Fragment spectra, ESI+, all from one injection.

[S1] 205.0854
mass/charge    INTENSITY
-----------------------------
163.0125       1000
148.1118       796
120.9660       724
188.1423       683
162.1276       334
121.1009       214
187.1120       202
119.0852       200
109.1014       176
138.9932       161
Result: Neutral losses: C3H2O3 to 119.0852. By mass alone: 119.0852 C9H11+, 109.1014 C8H13+. RT = 82.0 min

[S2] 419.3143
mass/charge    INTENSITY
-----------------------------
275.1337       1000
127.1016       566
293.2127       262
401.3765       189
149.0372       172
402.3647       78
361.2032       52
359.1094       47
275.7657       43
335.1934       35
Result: Ion formula probably C26H43O4+. A better scan would help confirm this. Some main peaks are unassigned, so the spectrum may be mixed. RT = 83.7 min

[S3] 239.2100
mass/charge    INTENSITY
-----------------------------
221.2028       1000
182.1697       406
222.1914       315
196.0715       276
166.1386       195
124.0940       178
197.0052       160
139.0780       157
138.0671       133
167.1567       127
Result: Ion formula C14H27N2O+; adduct and structure open. A better scan would help confirm this. Some main peaks are unassigned, so the spectrum may be mixed. RT = 80.7 min

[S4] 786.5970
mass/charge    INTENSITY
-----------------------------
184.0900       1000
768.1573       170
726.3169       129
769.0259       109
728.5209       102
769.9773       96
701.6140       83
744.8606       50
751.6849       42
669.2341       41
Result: Ion formula probably C44H85NO8P+. RT = 81.5 min

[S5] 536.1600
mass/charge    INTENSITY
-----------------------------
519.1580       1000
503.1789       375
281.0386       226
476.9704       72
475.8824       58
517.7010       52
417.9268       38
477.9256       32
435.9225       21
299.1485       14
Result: Reads as siloxane background ion. A better scan would help confirm this. Confidence 0.93. RT = 83.2 min

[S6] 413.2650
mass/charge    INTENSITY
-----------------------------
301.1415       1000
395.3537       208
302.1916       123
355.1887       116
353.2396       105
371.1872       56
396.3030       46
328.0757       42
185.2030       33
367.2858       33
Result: Ion formula probably C24H38NaO4+. Likely class: Benzene and substituted derivatives. Confidence 0.84. RT = 81.8 min.
Annotated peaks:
  355.1887: C20H28NaO4+ (loss of C4H10)
  301.1415: C16H22NaO4+ (loss of C8H16)
Structure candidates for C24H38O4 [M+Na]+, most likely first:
  Diisooctyl phthalate, CC(C)CCCCCOC(=O)c1ccccc1C(=O)OCCCCCC(C)C, p=0.08
  Dioctyl Phthalate, CCCCCCCCOC(=O)c1ccccc1C(=O)OCCCCCCCC, p=0.06
  not listed, p=0.86

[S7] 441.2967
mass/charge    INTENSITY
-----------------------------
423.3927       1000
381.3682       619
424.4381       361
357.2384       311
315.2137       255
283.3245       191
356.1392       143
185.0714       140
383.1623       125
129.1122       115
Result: Ion formula probably C26H42NaO4+. Another ion of the same compound would help confirm this. RT = 81.8 min

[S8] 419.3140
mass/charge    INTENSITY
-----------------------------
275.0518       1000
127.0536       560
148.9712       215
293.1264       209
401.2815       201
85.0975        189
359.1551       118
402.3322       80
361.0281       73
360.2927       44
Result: Ion formula probably C26H43O4+. A better scan would help confirm this. Some main peaks are unassigned, so the spectrum may be mixed. RT = 82.6 min

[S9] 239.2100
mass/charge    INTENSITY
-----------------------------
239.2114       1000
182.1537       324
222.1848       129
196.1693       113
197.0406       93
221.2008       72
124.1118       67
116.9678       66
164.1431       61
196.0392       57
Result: C14H27N2O+; most likely C14H26N2O as [M+H]+. No structure assigned. Confidence 0.71. RT = 81.8 min.
Annotated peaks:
  239.2114: precursor
  222.1848: C14H24NO+ (loss of NH3)
  221.2008: C14H25N2+ (loss of H2O)
  196.1693: C12H22NO+ (loss of C2H5N)
  182.1537: C11H20NO+ (loss of C3H7N)
  164.1431: C11H18N+ (loss of C3H9NO)
  124.1118: C8H14N+ (loss of C6H13NO)

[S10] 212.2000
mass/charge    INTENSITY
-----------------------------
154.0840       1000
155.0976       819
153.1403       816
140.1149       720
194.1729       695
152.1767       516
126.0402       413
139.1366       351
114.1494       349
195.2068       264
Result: Ion formula probably C13H26NO+. Some main peaks are unassigned, so the spectrum may be mixed. RT = 83.6 min

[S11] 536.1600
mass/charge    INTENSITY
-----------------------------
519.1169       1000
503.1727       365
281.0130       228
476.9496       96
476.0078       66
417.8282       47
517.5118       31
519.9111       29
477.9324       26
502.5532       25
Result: Reads as siloxane background ion. A better scan would help confirm this. Confidence 0.93. RT = 82.1 min

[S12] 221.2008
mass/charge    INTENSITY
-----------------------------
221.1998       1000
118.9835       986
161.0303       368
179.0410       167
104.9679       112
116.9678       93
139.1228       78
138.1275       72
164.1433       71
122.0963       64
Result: Ion formula probably C14H25N2+. Another ion of the same compound would help confirm this. RT = 80.1 min

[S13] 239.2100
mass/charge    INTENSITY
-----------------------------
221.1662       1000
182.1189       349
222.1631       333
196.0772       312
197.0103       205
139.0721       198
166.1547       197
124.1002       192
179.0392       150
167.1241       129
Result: Ion formula probably C14H27N2O+. A better scan would help confirm this. Some main peaks are unassigned, so the spectrum may be mixed. RT = 82.9 min

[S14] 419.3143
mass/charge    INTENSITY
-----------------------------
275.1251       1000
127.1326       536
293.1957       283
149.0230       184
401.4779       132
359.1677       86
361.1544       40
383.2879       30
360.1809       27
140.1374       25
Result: Ion formula probably C26H43O4+. A better scan would help confirm this. Some main peaks are unassigned, so the spectrum may be mixed. RT = 81.5 min

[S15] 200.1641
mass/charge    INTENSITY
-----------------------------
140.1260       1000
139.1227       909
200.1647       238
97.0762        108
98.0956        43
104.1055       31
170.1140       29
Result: By mass alone: 139.1227 C8H15N2+. RT = 83.2 min

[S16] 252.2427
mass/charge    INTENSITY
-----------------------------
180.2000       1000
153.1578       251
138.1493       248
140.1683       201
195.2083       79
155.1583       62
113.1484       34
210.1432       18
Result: Ion formula C15H30N3+; adduct and structure open. A better scan would help confirm this. Some main peaks are unassigned, so the spectrum may be mixed. RT = 81.5 min

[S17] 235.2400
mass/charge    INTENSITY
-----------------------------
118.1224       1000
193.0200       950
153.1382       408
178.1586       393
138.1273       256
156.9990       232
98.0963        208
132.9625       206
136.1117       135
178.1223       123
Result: The ion at 118.1224 would be the monomer if this is a proton-bound dimer. RT = 80.6 min

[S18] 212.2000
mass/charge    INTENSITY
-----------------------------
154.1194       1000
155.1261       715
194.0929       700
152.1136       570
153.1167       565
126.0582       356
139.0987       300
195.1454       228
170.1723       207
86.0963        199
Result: Ion formula probably C13H26NO+. Some main peaks are unassigned, so the spectrum may be mixed. RT = 81.4 min

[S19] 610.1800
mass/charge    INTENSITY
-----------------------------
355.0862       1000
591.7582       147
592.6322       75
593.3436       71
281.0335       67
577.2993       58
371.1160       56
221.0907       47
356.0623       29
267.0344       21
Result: Reads as siloxane background ion. A better scan would help confirm this. Confidence 0.93. RT = 83.0 min

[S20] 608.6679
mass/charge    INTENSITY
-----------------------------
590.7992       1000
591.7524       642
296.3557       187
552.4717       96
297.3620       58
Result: Reads as inorganic or metal-containing ion. A better scan would help confirm this. Confidence 0.78. RT = 82.5 min

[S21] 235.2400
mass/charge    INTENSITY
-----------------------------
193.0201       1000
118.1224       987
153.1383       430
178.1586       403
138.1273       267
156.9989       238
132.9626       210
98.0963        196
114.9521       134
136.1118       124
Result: The ion at 118.1224 would be the monomer if this is a proton-bound dimer. RT = 83.9 min

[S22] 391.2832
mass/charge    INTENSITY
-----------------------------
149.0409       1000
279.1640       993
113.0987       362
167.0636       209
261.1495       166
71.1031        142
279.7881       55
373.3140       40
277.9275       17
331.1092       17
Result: Ion formula probably C24H39O4+. Another ion of the same compound would help confirm this. Some main peaks are unassigned, so the spectrum may be mixed. RT = 81.7 min

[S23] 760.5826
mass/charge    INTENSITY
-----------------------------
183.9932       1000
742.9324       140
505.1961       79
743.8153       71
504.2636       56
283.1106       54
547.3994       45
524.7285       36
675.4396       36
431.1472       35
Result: Ion formula probably C42H83NO8P+. A better scan would help confirm this. RT = 79.7 min

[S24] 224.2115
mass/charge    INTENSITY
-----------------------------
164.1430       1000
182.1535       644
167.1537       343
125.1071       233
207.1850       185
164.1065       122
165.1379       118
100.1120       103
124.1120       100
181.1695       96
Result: C13H26N3+; most likely C13H25N3 as [M+H]+. No structure assigned. Confidence 0.87. RT = 81.9 min.
Annotated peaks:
  207.1850: C13H23N2+ (loss of NH3)
  181.1695: C11H21N2+ (loss of C2H5N)
  167.1537: C10H19N2+ (loss of C3H7N)
  165.1379: C10H17N2+ (loss of C3H9N)
  164.1430: C11H18N+ (loss of C2H8N2)
  125.1071: C7H13N2+ (loss of C6H13N)
  124.1120: C8H14N+ (loss of C5H12N2)
  100.1120: C6H14N+ (loss of C7H12N2)
Structure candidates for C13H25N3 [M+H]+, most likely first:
  CC(C)C1N2CC3(C)CN1CC(C)(C2)C3N, p=0.11
  not listed, p=0.89

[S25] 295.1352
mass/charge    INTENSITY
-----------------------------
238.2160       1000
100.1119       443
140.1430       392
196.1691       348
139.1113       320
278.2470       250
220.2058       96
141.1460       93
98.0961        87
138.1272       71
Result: No annotation. RT = 82.0 min

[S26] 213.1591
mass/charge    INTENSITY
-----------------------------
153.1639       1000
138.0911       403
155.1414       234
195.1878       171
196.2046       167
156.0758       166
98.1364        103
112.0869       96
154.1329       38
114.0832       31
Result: Ion formula C11H21N2O2+; adduct and structure open. A better scan would help confirm this. RT = 82.5 min

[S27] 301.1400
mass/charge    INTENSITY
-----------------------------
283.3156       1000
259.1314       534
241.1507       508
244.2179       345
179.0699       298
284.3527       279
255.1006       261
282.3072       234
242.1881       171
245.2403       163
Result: Ion formula probably C16H22NaO4+. RT = 82.7 min

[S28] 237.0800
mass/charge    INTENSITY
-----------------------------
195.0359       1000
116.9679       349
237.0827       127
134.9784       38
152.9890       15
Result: Likely calcium adduct ion: CaC8H21O3S+. Confidence 0.93. RT = 81.4 min

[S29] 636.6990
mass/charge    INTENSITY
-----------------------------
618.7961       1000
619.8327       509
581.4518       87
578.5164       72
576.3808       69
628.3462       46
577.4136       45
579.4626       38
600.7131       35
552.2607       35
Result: Reads as inorganic or metal-containing ion. Confidence 0.65. RT = 81.2 min

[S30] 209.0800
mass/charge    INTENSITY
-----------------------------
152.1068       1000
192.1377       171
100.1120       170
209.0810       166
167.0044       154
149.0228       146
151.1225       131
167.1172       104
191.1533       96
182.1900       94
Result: Reads as siloxane background ion. A better scan would help confirm this. Confidence 0.93. RT = 81.6 min

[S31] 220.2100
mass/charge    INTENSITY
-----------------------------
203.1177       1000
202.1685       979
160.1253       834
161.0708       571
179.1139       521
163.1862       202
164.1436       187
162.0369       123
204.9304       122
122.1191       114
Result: No annotation. RT = 82.8 min

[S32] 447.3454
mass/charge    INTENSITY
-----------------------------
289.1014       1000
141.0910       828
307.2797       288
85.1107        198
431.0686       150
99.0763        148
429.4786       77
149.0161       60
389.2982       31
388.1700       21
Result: Ion formula probably C28H47O4+. Some main peaks are unassigned, so the spectrum may be mixed. RT = 80.6 min

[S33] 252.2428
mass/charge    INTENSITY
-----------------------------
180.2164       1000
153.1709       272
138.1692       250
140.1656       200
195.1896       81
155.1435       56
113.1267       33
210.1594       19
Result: Ion formula C15H30N3+; adduct and structure open. A better scan would help confirm this. Some main peaks are unassigned, so the spectrum may be mixed. RT = 83.7 min

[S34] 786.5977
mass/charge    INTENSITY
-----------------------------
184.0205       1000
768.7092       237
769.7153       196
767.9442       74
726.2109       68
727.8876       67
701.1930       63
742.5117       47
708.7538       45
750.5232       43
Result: Ion formula probably C44H85NO8P+. RT = 83.5 min

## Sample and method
Organism or sample type: Homo sapiens
MS platform: LTQ Orbitrap Velos
Extract: MPLEx chloroform/methanol, organic phase
Time: 48 h
Material: primary human airway epithelial cells
Method: lipidomics, positive mode, LTQ Orbitrap Velos, HSS T3 column
Treatment: mock infection
Project: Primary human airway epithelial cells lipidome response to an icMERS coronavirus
